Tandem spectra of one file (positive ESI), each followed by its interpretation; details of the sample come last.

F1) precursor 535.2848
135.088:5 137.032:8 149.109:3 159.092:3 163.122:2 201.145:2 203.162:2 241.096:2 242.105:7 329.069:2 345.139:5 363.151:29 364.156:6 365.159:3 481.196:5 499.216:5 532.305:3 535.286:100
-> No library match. Formula: undetermined. Fragments with one fitting formula: 163.122 C10H15N2+. Elutes at 4.9 min.

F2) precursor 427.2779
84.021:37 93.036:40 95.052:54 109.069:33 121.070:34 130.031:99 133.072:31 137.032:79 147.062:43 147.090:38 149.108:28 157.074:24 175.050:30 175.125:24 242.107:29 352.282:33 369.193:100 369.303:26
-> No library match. Formula: undetermined. Fragments with one fitting formula: 149.108 C9H13N2+. Elutes at 5.3 min.

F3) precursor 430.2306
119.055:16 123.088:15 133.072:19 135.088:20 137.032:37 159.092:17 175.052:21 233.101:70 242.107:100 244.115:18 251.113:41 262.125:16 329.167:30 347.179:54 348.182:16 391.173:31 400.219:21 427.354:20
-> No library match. Formula: undetermined. Neutral losses: CH2O to 400.219. Elutes at 6.0 min.

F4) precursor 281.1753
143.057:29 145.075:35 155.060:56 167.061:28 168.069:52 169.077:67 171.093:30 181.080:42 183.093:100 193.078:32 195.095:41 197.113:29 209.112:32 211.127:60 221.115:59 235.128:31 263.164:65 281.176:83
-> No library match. Formula: undetermined. Neutral losses: H2O to 263.164. Fragments with one fitting formula: 167.061 C11H7N2+. Elutes at 6.2 min.

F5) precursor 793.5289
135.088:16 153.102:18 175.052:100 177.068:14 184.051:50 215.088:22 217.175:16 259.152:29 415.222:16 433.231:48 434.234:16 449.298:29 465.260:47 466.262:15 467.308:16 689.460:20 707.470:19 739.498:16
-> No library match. Formula: undetermined. Neutral losses: 3 H2O to 739.498. Fragments with one fitting formula: 153.102 C8H13N2O+. Elutes at 6.4 min.

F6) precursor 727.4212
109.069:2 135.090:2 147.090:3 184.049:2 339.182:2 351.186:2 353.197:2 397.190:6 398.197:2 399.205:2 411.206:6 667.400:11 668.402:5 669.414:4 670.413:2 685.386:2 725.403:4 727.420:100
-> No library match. Formula: undetermined. Neutral losses: C2H4O2 to 667.400. Elutes at 7.1 min.

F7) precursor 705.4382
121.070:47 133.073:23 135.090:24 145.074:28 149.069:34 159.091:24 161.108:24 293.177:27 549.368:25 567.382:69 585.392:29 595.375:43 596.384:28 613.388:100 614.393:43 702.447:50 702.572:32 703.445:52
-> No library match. Formula: undetermined. Elutes at 7.5 min.

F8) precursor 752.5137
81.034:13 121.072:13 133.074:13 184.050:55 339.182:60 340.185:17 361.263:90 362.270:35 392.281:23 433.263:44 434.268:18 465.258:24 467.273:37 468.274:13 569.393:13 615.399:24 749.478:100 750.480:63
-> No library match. Formula: undetermined. Fragments with one fitting formula: 81.034 C5H5O+. Elutes at 7.9 min.

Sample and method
Organism: Sarcophyton glaucum
Acquired on: maXis
Latitude and longitude as deposited: 7.70 N, 134.56 E
Extract: dichloromethane-methanol (1:1)
Strain: S. glaucum clade F
Method: C18 reverse phase, ESI positive, maXis
Material: soft coral crude extract
Title: Sarcophyton coral samples from Palau
